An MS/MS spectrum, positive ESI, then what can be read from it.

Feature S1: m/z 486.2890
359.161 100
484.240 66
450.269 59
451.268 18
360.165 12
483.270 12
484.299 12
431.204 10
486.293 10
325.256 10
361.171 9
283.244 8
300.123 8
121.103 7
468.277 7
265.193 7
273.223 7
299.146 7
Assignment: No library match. No formula scored well. Mass differences fit 2 H2O to 450.269. RT = 233 s

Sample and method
Organism: Mus musculus
Acquired on: maXis
Preparation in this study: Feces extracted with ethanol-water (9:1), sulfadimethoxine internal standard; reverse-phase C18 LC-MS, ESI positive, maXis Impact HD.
Run details: material: feces; antibiotics: none; extract: ethanol-water (9:1); health: NASH driven HCC, TGFbrko; strain: FVB; method: reverse phase C18, ESI positive, maXis Impact HD; treatment: high-fat diet; time: 5 months
Title: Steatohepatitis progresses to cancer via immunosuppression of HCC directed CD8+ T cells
